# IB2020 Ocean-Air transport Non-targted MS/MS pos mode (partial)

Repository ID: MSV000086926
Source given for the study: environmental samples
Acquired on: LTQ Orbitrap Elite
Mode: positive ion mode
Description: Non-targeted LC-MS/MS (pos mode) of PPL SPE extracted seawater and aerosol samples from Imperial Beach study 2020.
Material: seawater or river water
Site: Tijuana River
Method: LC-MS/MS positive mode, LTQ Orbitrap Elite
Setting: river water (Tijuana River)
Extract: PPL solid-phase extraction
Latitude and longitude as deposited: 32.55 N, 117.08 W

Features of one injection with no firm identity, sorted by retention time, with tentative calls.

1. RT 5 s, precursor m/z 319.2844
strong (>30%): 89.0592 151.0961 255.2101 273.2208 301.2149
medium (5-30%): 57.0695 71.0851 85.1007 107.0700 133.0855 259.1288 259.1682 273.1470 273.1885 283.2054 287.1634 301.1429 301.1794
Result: Likely Triethylene Glycol Monododecyl Ether, CCCCCCCCCCCCOCCOCCOCCO or a close isomer (C18H38O4, [M+H]+).

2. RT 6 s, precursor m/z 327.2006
strong (>30%): 89.0592 91.0537 133.0854 327.1973
medium (5-30%): 57.0695 71.0851 85.1007 105.0694 107.0698 159.0105 171.0109 177.1116 185.0264 199.0425 253.0853 267.1013 295.0957 309.1858
Result: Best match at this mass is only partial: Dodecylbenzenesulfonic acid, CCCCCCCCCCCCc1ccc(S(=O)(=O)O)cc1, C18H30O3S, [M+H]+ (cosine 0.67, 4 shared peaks). Fragments with one fitting formula: 133.0854 C6H13O3+, 107.0698 C4H11O3+, 105.0694 C8H9+, 91.0537 C7H7+, 89.0592 C4H9O2+, 85.1007 C6H13+, 71.0851 C5H11+, 57.0695 C4H9+. Possible markers: 133.0854 (polyethylene glycol unit), 91.0537 (benzyl or tropylium), 89.0592 (polyethylene glycol unit).

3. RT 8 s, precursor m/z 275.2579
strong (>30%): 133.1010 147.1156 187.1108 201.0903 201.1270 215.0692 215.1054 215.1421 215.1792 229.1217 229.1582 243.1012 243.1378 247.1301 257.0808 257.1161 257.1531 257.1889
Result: No annotation.

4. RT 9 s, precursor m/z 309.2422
strong (>30%): 277.2154 [C18H29O2+ loss of CH4O]
medium (5-30%): 95.0851 [C7H11+] 107.0849 [C8H11+] 109.1007 [C8H13+] 121.1008 [C9H13+] 123.0803 [C8H11O+] 133.1008 [C10H13+] 135.1163 [C10H15+] 137.0958 [C9H13O+] 145.1004 [C11H13+] 147.1161 [C11H15+] 149.1318 [C11H17+] 151.1111 [C10H15O+] 165.1270 [C11H17O+] 179.1423 [C12H19O+] 231.1014 249.2202 [C17H29O+ loss of C2H4O2] 259.2055 [C18H27O+ loss of CH6O2]
Result: A weak lead: FA 18:3;O methyl ester, C19H32O3, [M+H]+. (p = 0.50)

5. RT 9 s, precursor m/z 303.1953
strong (>30%): 257.1530 [C17H21O2+ loss of C2H6O] 285.1476 303.1942 [C19H27O3+ (precursor)]
medium (5-30%): 97.0642 [C6H9O+] 109.0641 [C7H9O+] 177.0539 [C10H9O3+] 201.1273 [C14H17O+] 215.1058 [C14H15O2+ loss of C5H12O] 215.1420 [C15H19O+ loss of C4H8O2] 243.1017 243.1368 [C16H19O2+ loss of C3H8O] 243.1729 [C17H23O+ loss of C2H4O2] 257.1894 [C18H25O+ loss of CH2O2] 267.1735 [C19H23O+ loss of 2 H2O] 271.1684 [C18H23O2+ loss of CH4O] 285.1837 [C19H25O2+ loss of H2O]
weak (<5%): 229.1222 [C15H17O2+ loss of C4H10O] 229.1588 [C16H21O+ loss of C3H6O2]
Result: Composition C19H27O3+; not identified further. (p = 0.92).
Ranked candidates for C19H26O3 [M+H]+: formestane, CC12CCC3C(CCC4=C(O)C(=O)CCC43C)C1CCC2=O, p=0.05 | 9alpha-hydroxy-androst-4-ene-3,17-dione, CC12CCC3(O)C(CCC4=CC(=O)CCC43C)C1CCC2=O, p=0.05 | CC12CCC3C(CC=C4CC(=O)CCC43C)C1CC(O)C2=O, p=0.04 | CC12CCC3C(CCC4=CC(=O)CCC43C)C1CC(=O)OC2, p=0.03 | other, p=0.83

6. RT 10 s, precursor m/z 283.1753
strong (>30%): 89.0591 133.0853
medium (5-30%): 81.0694 97.0646 107.0697 109.1005 147.0798 173.0955 177.1115 187.1108 223.1129 223.1483 237.1297 239.1444 241.1209 255.1383 265.1234 265.1585
Result: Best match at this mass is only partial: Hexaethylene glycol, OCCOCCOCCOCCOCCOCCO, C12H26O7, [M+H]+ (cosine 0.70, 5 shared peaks). Candidate ion formulas, none certain: C12H27O7+, score 0.65. Top candidate: [M+H]+ of C12H26O7. Under C12H27O7+: fragment formulas: 177.1115 C8H17O4+, 147.0798 C10H11O+, 133.0853 C6H13O3+, 109.1005 C8H13+, 107.0697 C4H11O3+, 97.0646 C6H9O+, 89.0591 C4H9O2+, 81.0694 C6H9+.

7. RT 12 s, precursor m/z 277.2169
strong (>30%): 277.2155 [C18H29O2+ (precursor)]
medium (5-30%): 121.1006 [C9H13+] 135.1163 [C10H15+] 137.0591 [C8H9O2+] 147.1162 [C11H15+] 149.1318 [C11H17+] 193.0488 203.1060 203.1425 [C14H19O+ loss of C4H10O] 217.0829 217.1212 231.0996 231.1367 231.1721 245.1157 259.1311 259.1688 259.2047 [C18H27O+ loss of H2O]
Result: Composition C18H29O2+; not identified further. (p = 0.97)

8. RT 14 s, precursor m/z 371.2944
strong (>30%): 371.2935 [C25H39O2+ (precursor)]
medium (5-30%): 89.0592 133.0854 135.1163 [C10H15+] 147.1163 [C11H15+] 149.1319 [C11H17+] 161.1320 [C12H17+] 175.1476 [C13H19+] 189.1633 [C14H21+] 201.1634 [C15H21+] 215.1791 [C16H23+] 235.1688 [C15H23O2+] 243.2102 [C18H27+] 261.1842 [C17H25O2+] 275.1997 [C18H27O2+ loss of C7H12] 289.2154 [C19H29O2+ loss of C6H10] 321.2563 [C24H33+ loss of CH6O2] 339.2673 [C24H35O+ loss of CH4O]
Result: Likely Methyl Deoxycholate, COC(=O)CCC(C)C1CCC2C3CCC4CC(O)CCC4(C)C3CC(O)C12C or a close isomer (C25H42O4, [M+H-2H2O]+). Likely class: Steroids and steroid derivatives. (p = 0.74).
Ranked candidates for C25H42O4 [M+H-2H2O]+: Methyl Deoxycholate, COC(=O)CCC(C)C1CCC2C3CCC4CC(O)CCC4(C)C3CC(O)C12C, p=0.12 | COC(=O)CCC(C)C1CCC2C3C(O)CC4CC(O)CCC4(C)C3CCC12C, p=0.04 | other, p=0.84

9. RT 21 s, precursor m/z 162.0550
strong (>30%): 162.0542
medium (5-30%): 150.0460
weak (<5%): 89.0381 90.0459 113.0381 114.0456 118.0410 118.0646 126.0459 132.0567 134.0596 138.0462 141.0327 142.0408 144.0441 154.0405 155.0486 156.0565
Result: Composition C9H8NO2+; not identified further.

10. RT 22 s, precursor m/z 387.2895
strong (>30%): 337.2513 [C24H33O+ loss of CH6O2] 355.2621 [C24H35O2+ loss of CH4O] 369.2776 [C25H37O2+ loss of H2O] 387.2876 [C25H39O3+ (precursor)]
medium (5-30%): 109.0638 [C7H9O+] 115.0744 [C6H11O2+] 147.1158 [C11H15+] 159.1156 [C12H15+] 161.1310 [C12H17+] 199.1469 [C15H19+] 213.1630 [C16H21+] 227.1792 [C17H23+] 241.1939 [C18H25+] 275.1985 [C18H27O2+] 309.2563 [C23H33+ loss of C2H6O3] 313.1050 319.2373 355.1185
Result: [M+H-2H2O]+ of C25H42O5; a weak lead is Cholic Acid, Methyl Ester, COC(=O)CCC(C)C1CCC2C3C(O)CC4CC(O)CCC4(C)C3CC(O)C12C or something close to it. Likely class: Steroids and steroid derivatives. (p = 0.50)

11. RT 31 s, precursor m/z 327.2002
strong (>30%): 89.0592 91.0537 133.0854 327.1971
medium (5-30%): 57.0695 71.0851 85.1007 105.0695 107.0698 171.0104 177.1116 185.0261 199.0418 253.0854 267.1010 295.0959 309.1861
weak (<5%): 159.0109
Result: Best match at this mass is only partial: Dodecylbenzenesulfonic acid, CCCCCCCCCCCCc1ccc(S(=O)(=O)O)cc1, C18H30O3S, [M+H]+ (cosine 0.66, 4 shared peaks). Fragments with one fitting formula: 133.0854 C6H13O3+, 107.0698 C4H11O3+, 105.0695 C8H9+, 91.0537 C7H7+, 89.0592 C4H9O2+, 85.1007 C6H13+, 71.0851 C5H11+, 57.0695 C4H9+. Possible markers: 133.0854 (polyethylene glycol unit), 91.0537 (benzyl or tropylium), 89.0592 (polyethylene glycol unit).

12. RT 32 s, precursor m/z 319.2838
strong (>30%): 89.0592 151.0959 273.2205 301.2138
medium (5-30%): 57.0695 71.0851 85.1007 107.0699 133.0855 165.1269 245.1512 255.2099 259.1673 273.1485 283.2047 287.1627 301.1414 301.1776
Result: Likely Triethylene Glycol Monododecyl Ether, CCCCCCCCCCCCOCCOCCOCCO or a close isomer (C18H38O4, [M+H]+).

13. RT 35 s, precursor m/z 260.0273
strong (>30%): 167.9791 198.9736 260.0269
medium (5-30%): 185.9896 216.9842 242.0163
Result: Likely inorganic or metal-containing ion. (p = 0.80)

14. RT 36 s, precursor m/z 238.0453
strong (>30%): 195.0023 [C3H9NaO6P+ loss of C2H5N]
medium (5-30%): 176.9918 [C3H7NaO5P+ loss of C2H7NO] 238.0445 [C5H14NNaO6P+ (precursor)]
Result: [M+Na]+ of C5H14NO6P; best candidate, uncertain: glycerol-3-phosphoethanolamine, NCCOP(=O)(O)OCC(O)CO. (p = 0.61).
Ranked candidates for C5H14NO6P [M+Na]+: glycerol-3-phosphoethanolamine, NCCOP(=O)(O)OCC(O)CO, p=0.61 | other, p=0.39

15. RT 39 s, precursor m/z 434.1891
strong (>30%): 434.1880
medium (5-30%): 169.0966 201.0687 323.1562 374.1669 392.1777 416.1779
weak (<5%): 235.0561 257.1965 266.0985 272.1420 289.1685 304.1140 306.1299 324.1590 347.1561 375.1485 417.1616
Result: Candidate ion formulas, none certain: C25H28N3O2S+, score 0.24. Neutral losses: NH3 to 417.1616, C2H2O to 392.1777, C2H4O2 to 374.1669. Fragments with one fitting formula: 169.0966 C8H13N2O2+.

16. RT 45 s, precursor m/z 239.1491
strong (>30%): 89.0591 [C4H9O2+] 133.0853 [C6H13O3+] 239.1454 [C10H23O6+ (precursor)]
medium (5-30%): 107.0696 [C4H11O3+] 151.0956 [C6H15O4+ loss of C4H8O2] 161.0948 165.0896 177.1116 [C8H17O4+ loss of C2H6O2] 179.1058 207.0995 221.1157 221.1523
weak (<5%): 193.1225 195.1232 207.1374
Result: [M+H]+ of C10H22O6; a weak lead is pentaethylene glycol, OCCOCCOCCOCCOCCO or something close to it. A better scan would help confirm this. (p = 0.54).
Ranked candidates for C10H22O6 [M+H]+: pentaethylene glycol, OCCOCCOCCOCCOCCO, p=0.38 | other, p=0.62

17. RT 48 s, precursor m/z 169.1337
strong (>30%): 100.0752 [C5H10NO+ loss of C4H7N] 169.1316 [C9H17N2O+ (precursor)]
medium (5-30%): 109.0283 109.0390 109.0646 [C7H9O+ loss of C2H8N2] 111.0436 123.0547 125.0414 125.0591 127.0860 [C6H11N2O+ loss of C3H6] 141.0404 141.0543 151.0497 151.0743 151.0862
weak (<5%): 125.0706 [C6H9N2O+ loss of C3H8] 139.0722 151.0387
Result: Best ion formula, uncertain: C9H17N2O+. (p = 0.59)

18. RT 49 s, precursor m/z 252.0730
strong (>30%): 252.0720 [C9H10N5O4+ (precursor)]
medium (5-30%): 136.0613 [C5H6N5+] 162.0769 [C7H8N5+ loss of C2H2O4] 192.0511 [C7H6N5O2+ loss of C2H4O2] 206.0667 [C8H8N5O2+ loss of CH2O2] 234.0616 [C9H8N5O3+ loss of H2O]
weak (<5%): 188.0562 [C8H6N5O+ loss of CH2O2 + H2O]
Result: [M+H]+ of C9H9N5O4; best candidate, uncertain: 2-(9H-purin-6-ylamino)butanedioic acid, O=C(O)CC(Nc1ncnc2[nH]cnc12)C(=O)O. Likely class: Carboxylic acids and derivatives. (p = 0.70).
Ranked candidates for C9H9N5O4 [M+H]+: 2-(9H-purin-6-ylamino)butanedioic acid, O=C(O)CC(Nc1ncnc2[nH]cnc12)C(=O)O, p=0.70 | other, p=0.30

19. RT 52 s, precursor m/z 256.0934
strong (>30%): 256.0926 [C10H14N3O5+ (precursor)]
medium (5-30%): 196.0712 [C8H10N3O3+ loss of C2H4O2] 210.0868 [C9H12N3O3+ loss of CH2O2]
weak (<5%): 84.0798 [C5H10N+] 171.1118 210.1242 238.1081
Result: Best ion formula, uncertain: C10H14N3O5+. (p = 0.71)

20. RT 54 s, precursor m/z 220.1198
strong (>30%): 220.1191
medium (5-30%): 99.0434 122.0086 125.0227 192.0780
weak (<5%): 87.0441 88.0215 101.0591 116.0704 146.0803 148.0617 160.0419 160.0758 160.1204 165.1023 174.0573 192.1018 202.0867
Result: Best ion formula, uncertain: C10H14N5O+. The call may need more than this one scan.

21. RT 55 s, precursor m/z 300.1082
strong (>30%): 85.0279 [C4H5O2+] 300.1067 [C13H18NO7+ (precursor)]
medium (5-30%): 144.1014 [C7H14NO2+] 157.0966 203.1018 241.0336 [C10H9O7+ loss of C3H9N]
weak (<5%): 60.0803 [C3H10N+] 70.0645 [C4H8N+] 116.0701 [C5H10NO2+] 185.0916 213.1221 282.1123 282.1275
Result: C13H18NO7+; most likely C13H17NO7 as [M+H]+. No structure assigned. (p = 0.87).
Ranked candidates for C13H17NO7 [M+H]+: C[N+](C)(C)CC(CC(=O)[O-])OC(=O)c1ccc(C(=O)O)o1 (in silico), p=0.12 | C[N+](C)(C)CC(CC(=O)[O-])OC(=O)c1cocc1C(=O)O (in silico), p=0.06 | other, p=0.82

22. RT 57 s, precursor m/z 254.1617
strong (>30%): 195.1124 [C10H15N2O2+ loss of CH5N3] 254.1608 [C11H20N5O2+ (precursor)]
medium (5-30%): 194.1286 [C10H16N3O+ loss of CH4N2O]
weak (<5%): 112.0210 159.0761 212.1398 237.1345 [C11H17N4O2+ loss of NH3]
Result: [M+H]+ of C11H19N5O2; a weak lead is Verpacamide A, NC(N)=NCCCC1NC(=O)C2CCCN2C1=O or something close to it. Likely class: Carboxylic acids and derivatives. (p = 0.57).
Ranked candidates for C11H19N5O2 [M+H]+: Verpacamide A, NC(N)=NCCCC1NC(=O)C2CCCN2C1=O, p=0.57 | other, p=0.43

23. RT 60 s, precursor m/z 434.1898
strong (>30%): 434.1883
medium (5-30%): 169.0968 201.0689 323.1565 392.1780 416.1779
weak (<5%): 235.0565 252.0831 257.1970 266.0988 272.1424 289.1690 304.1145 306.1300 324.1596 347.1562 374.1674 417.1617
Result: Candidate ion formulas, none certain: C25H28N3O2S+, score 0.63; C19H29N3NaO7+, score 0.18; C17H32N5O4S2+, score 0.14. Top candidate: [M+H]+ of C25H27N3O2S. Under C25H28N3O2S+: peaks explained: 417.1617 C25H25N2O2S+, 416.1779 C25H26N3OS+, 392.1780 C23H26N3OS+, 374.1674 C23H24N3S+, 347.1562 C22H23N2S+, 323.1565 C20H23N2S+, 306.1300 C20H20NS+, 304.1145 C20H18NS+, 289.1690 C20H21N2+, 266.0988 C17H16NS+, 252.0831 C16H14NS+, 235.0565 C16H11S+, 169.0968 C8H13N2O2+. Neutral losses: NH3 to 417.1617, H2O to 416.1779, C2H2O to 392.1780, C2H4O2 to 374.1674.

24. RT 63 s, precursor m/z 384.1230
strong (>30%): 160.0422 [C6H10NO2S+] 189.0688 323.1053 [C15H19N2O4S+ loss of CH3NO2]
medium (5-30%): 107.0488 [C7H7O+] 183.0582 [C8H11N2OS+] 191.0813 [C10H11N2O2+] 229.0634 [C9H13N2O3S+] 235.0687 277.0995 [C14H17N2O2S+] 295.1109 [C14H19N2O3S+ loss of C2H3NO3] 305.0945 [C15H17N2O3S+ loss of CH5NO3] 321.0906 349.0844 [C16H17N2O5S+ loss of H2O + NH3]
weak (<5%): 208.0588 [C10H10NO4+] 252.0729 287.1405 367.0953 [C16H19N2O6S+ loss of NH3]
Result: [M+H]+ of C16H21N3O6S; a weak lead is amoxicilloic acid, CC1(C)SC(C(NC(=O)C(N)c2ccc(O)cc2)C(=O)O)NC1C(=O)O or something close to it. Likely class: Carboxylic acids and derivatives. (p = 0.52).
Ranked candidates for C16H21N3O6S [M+H]+: amoxicilloic acid, CC1(C)SC(C(NC(=O)C(N)c2ccc(O)cc2)C(=O)O)NC1C(=O)O, p=0.52 | CC(C)(S)C(N=CC(NC(=O)C(N)c1ccc(O)cc1)C(=O)O)C(=O)O, p=0.05 | other, p=0.43

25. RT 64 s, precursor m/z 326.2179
strong (>30%): 220.1538 [C10H22NO4+] 326.2159 [C14H32NO7+ (precursor)]
medium (5-30%): 176.1276 [C8H18NO3+] 264.1801 [C12H26NO5+ loss of C2H6O2]
weak (<5%): 84.0803 [C5H10N+] 87.0433 [C4H7O2+] 114.0657 195.0762 239.1260 280.1259 308.1246 308.2061 [C14H30NO6+ loss of H2O]
Result: [M+H]+ of C14H31NO7; best candidate, uncertain: OCCOCCOCCN(CCOCCO)CCOCCO. Likely class: Benzene and substituted derivatives. (p = 0.64).
Ranked candidates for C14H31NO7 [M+H]+: OCCOCCOCCN(CCOCCO)CCOCCO, p=0.64 | 2-[bis[2-[2-(2-hydroxyethoxy)ethoxy]ethyl]amino]ethanol, OCCOCCOCCN(CCO)CCOCCOCCO, p=0.09 | other, p=0.27
